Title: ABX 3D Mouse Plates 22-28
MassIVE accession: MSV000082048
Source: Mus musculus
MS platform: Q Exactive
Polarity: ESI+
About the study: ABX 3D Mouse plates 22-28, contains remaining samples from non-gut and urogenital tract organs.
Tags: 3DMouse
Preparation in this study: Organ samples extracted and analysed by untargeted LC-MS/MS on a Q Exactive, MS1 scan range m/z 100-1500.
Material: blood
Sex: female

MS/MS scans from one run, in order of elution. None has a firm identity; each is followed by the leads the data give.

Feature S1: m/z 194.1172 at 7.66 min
>25%: 135.0439 [C8H7O2+ loss of C3H9N]; 194.1173 [C11H16NO2+ precursor]. 5-25%: 58.0655 [C3H8N+]. <5%: 71.9521; 107.0490; 111.9682; 112.9665; 136.0474; 148.9769.
Call: Tentatively (4-carboxyphenyl)methyl-trimethylazanium, C[N+](C)(C)Cc1ccc(C(=O)O)cc1 (C11H16NO2, [M]+).
Possible structures for C11H16NO2 [M]+ (probability): (4-carboxyphenyl)methyl-trimethylazanium, C[N+](C)(C)Cc1ccc(C(=O)O)cc1 0.58; (3-carboxyphenyl)methyl-trimethylazanium, C[N+](C)(C)Cc1cccc(C(=O)O)c1 0.06; other 0.36

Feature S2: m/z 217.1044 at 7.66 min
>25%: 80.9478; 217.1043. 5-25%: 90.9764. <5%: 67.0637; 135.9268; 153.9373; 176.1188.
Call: Reads as inorganic or metal-containing ion.

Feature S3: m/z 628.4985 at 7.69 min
>25%: 89.0597 [C4H9O2+]; 133.0858 [C6H13O3+]. 5-25%: 87.0441 [C4H7O2+]; 177.1120 [C8H17O4+]; 415.2529 [C18H39O10+].
Call: Tentatively CCCCCCCCCCCCCCOCCOCCOCCOCCOCCOCCOCCOCCOCCO or a related isomer (C32H66O10, [M+NH4]+).
Possible structures for C32H66O10 [M+NH4]+ (probability): CCCCCCCCCCCCCCOCCOCCOCCOCCOCCOCCOCCOCCOCCO 0.66; other 0.34

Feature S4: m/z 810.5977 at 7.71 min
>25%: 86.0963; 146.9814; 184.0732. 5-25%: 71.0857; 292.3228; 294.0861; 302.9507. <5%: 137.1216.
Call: Best ion formula, uncertain: C46H85NO8P+. The call may need more than this one scan. Some main peaks are unassigned, so the spectrum may be mixed.

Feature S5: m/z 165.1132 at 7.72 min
>25%: 83.0604 [C4H7N2+ loss of C4H6N2]; 107.0603 [C6H7N2+ loss of C2H6N2]; 115.9639; 116.9717; 124.0868 [C6H10N3+ loss of C2H3N]; 125.0819 [C5H9N4+ loss of C3H4]; 133.9744; 142.9668; 148.0866 [C8H10N3+ loss of NH3]; 165.1133 [C8H13N4+ precursor]. 5-25%: 59.0607 [C2H7N2+]; 113.9634; 119.0854; 125.0709; 137.0592; 149.0706. <5%: 123.0914 [C7H11N2+ loss of CH2N2]; 149.0813.
Call: Best ion formula, uncertain: C8H13N4+.

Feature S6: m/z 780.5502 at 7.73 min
>25%: 86.0966 [C5H12N+]; 146.9814 [C2H5NaO4P+]; 373.2109 [C17H35NaO5P+]. 5-25%: 67.0548 [C5H7+]; 81.0699 [C6H9+]; 86.1010; 87.8610; 93.8871; 284.7462; 342.0224; 463.0630; 518.2027; 563.7421; 583.8024; 597.4799; 676.5172; 752.6176; 772.8800.
Call: Ion C42H80NNaO8P+, likely [M+Na]+ of C42H80NO8P; structure open. Class: Glycerophospholipids.

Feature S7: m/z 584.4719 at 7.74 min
>25%: 89.0597 [C4H9O2+]; 133.0858 [C6H13O3+]. 5-25%: 177.1120 [C8H17O4+]; 371.2274 [C16H35O9+]. <5%: 87.0438.
Call: Tentatively CCCCCCCCCCCCCCOCCOCCOCCOCCOCCOCCOCCOCCO or a related isomer (C30H62O9, [M+NH4]+).
Possible structures for C30H62O9 [M+NH4]+ (probability): CCCCCCCCCCCCCCOCCOCCOCCOCCOCCOCCOCCOCCO 0.60; other 0.40

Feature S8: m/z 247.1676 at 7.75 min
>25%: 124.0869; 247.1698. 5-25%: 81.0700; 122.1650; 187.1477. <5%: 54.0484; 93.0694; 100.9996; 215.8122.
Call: Best ion formula, uncertain: C16H23O2+. A better scan would help confirm this.

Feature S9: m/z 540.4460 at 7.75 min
>25%: 89.0597; 133.0858; 327.2009 [C14H31O8+]. 5-25%: 177.1120. <5%: 239.1489; 283.1744.
Call: Tentatively CCCCCCCCCCCCCCOCCOCCOCCOCCOCCOCCOCCO or a related isomer (C28H58O8, [M+NH4]+).
Possible structures for C28H58O8 [M+NH4]+ (probability): CCCCCCCCCCCCCCOCCOCCOCCOCCOCCOCCOCCO 0.61; other 0.39

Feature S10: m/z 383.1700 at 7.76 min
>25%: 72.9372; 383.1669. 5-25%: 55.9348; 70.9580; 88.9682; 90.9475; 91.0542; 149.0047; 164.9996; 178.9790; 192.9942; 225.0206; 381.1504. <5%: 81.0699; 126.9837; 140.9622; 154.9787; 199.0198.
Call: Reads as iron adduct ion (FeC13H33N3O6+).

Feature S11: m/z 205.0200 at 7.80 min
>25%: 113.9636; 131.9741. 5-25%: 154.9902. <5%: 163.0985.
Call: Reads as inorganic or metal-containing ion.

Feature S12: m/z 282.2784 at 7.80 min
>25%: 69.0703 [C5H9+]; 81.0700 [C6H9+]; 83.0856 [C6H11+]; 89.0596; 97.1011 [C7H13+]; 135.1168 [C10H15+]; 265.2515 [C18H33O+ loss of NH3]; 282.2785 [C18H36NO+ precursor]. 5-25%: 57.0703 [C4H9+]; 71.0858 [C5H11+]; 95.0852 [C7H11+]; 97.0649 [C6H9O+]; 109.1013 [C8H13+]; 111.1167 [C8H15+]; 121.1011 [C9H13+]; 123.1168 [C9H15+]; 133.0857; 247.2417 [C18H31+ loss of H2O + NH3].
Call: Ion formula C18H36NO+; adduct and structure open.

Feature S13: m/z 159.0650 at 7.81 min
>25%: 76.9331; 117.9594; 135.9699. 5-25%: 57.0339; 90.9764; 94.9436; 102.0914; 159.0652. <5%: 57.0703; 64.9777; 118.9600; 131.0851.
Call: Reads as inorganic or metal-containing ion. A better scan would help confirm this.

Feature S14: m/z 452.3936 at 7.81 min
>25%: 89.0597; 133.0858; 239.1487 [C10H23O6+]. 5-25%: 151.0963 [C6H15O4+]; 177.1121; 195.1223 [C8H19O5+]. <5%: 240.1527.
Call: Likely CCCCCCCCCCCCCCOCCOCCOCCOCCOCCO or a close isomer (C24H50O6, [M+NH4]+). Class: Organooxygen compounds.
Possible structures for C24H50O6 [M+NH4]+ (probability): CCCCCCCCCCCCCCOCCOCCOCCOCCOCCO 0.75; other 0.25

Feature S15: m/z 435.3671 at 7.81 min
>25%: 89.0597; 112.9997; 133.0858; 169.0259; 239.1490 [C10H23O6+]. 5-25%: 71.0858 [C5H11+]; 151.0961 [C6H15O4+]; 177.1120.
Call: Ion formula C24H51O6+; adduct and structure open.

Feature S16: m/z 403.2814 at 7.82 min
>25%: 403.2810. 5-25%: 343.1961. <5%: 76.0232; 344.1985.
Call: Best ion formula, uncertain: C23H40NaO4+. A better scan would help confirm this.

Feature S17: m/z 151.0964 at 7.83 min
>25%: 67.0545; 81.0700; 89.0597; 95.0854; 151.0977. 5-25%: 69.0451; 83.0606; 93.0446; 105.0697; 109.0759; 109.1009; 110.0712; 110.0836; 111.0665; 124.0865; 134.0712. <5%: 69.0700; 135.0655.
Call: Likely Triethylene glycol, OCCOCCOCCO (C6H14O4, [M+H]+).

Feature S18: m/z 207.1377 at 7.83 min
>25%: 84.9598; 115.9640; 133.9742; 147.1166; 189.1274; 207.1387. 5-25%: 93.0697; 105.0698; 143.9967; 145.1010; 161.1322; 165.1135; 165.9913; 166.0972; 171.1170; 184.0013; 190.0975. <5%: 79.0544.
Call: Best ion formula, uncertain: C13H19O2+.

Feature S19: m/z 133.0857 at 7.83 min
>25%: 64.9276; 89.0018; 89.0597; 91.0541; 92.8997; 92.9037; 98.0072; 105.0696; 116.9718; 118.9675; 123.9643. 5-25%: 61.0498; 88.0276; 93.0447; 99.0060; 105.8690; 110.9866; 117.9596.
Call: Low-mass fragments fit 89.0597 C4H9O2+.

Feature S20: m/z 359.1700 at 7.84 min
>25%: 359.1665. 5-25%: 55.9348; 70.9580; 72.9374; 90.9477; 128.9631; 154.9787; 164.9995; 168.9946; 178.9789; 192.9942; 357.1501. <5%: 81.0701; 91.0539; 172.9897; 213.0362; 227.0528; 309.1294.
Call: Reads as iron adduct ion (FeC17H35O2S+).

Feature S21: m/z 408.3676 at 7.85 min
>25%: 89.0597; 133.0857; 195.1226 [C8H19O5+]. 5-25%: 112.9996; 169.0255; 177.1126. <5%: 57.0703; 107.0705 [C4H11O3+]; 151.0964 [C6H15O4+]; 196.1262.
Call: Tentatively 2-[2-[2-(2-tetradecoxyethoxy)ethoxy]ethoxy]ethanol, CCCCCCCCCCCCCCOCCOCCOCCOCCO or a related isomer (C22H46O5, [M+NH4]+).
Possible structures for C22H46O5 [M+NH4]+ (probability): 2-[2-[2-(2-tetradecoxyethoxy)ethoxy]ethoxy]ethanol, CCCCCCCCCCCCCCOCCOCCOCCOCCO 0.62; other 0.38

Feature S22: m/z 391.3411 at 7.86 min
>25%: 89.0597; 133.0860; 195.1226 [C8H19O5+]. 5-25%: 177.1122; 253.7315; 365.3842. <5%: 74.0357; 74.9047; 123.9211.
Call: Likely 2-[2-[2-(2-tetradecoxyethoxy)ethoxy]ethoxy]ethanol, CCCCCCCCCCCCCCOCCOCCOCCOCCO or a close isomer (C22H46O5, [M+H]+).
Possible structures for C22H46O5 [M+H]+ (probability): 2-[2-[2-(2-tetradecoxyethoxy)ethoxy]ethoxy]ethanol, CCCCCCCCCCCCCCOCCOCCOCCOCCO 0.72; other 0.28

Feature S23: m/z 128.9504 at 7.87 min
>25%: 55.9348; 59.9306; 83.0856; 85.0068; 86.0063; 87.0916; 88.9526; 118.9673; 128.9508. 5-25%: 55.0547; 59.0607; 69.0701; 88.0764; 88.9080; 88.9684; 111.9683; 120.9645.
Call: Reads as inorganic or metal-containing ion.

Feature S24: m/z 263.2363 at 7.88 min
>25%: 67.0545 [C5H7+]; 81.0700 [C6H9+]; 95.0854 [C7H11+]; 109.1011 [C8H13+]; 245.2260 [C18H29+ loss of H2O]; 263.2365 [C18H31O+ precursor]. 5-25%: 57.0703 [C4H9+]; 93.0698 [C7H9+]; 107.0854 [C8H11+]; 119.0854 [C9H11+]; 121.1010 [C9H13+]; 123.1167 [C9H15+]; 133.1010 [C10H13+]; 135.1166 [C10H15+]; 147.1167 [C11H15+]; 149.1324 [C11H17+]; 161.1324 [C12H17+]; 175.1480 [C13H19+ loss of C5H12O].
Call: Ion formula C18H31O+; adduct and structure open. Class: Fatty Acyls.

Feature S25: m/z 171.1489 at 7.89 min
>25%: 72.0446 [C3H6NO+ loss of C6H13N]; 89.0709 [C3H9N2O+ loss of C6H10]; 171.1490 [C9H19N2O+ precursor]. 5-25%: 69.0701 [C5H9+]; 83.0856 [C6H11+ loss of C3H8N2O]; 135.1169; 147.9447; 148.9769. <5%: 55.0546; 88.9524; 93.0700; 95.0854 [C7H11+ loss of C2H8N2O]; 97.0647 [C6H9O+ loss of C3H10N2]; 107.0847; 116.9718; 130.9660; 147.9693; 153.1274.
Call: Tentatively 3-Cyclohexyl-1,1-dimethylurea, CN(C)C(=O)NC1CCCCC1 or a related isomer (C9H18N2O, [M+H]+).
Possible structures for C9H18N2O [M+H]+ (probability): 3-Cyclohexyl-1,1-dimethylurea, CN(C)C(=O)NC1CCCCC1 0.30; other 0.70
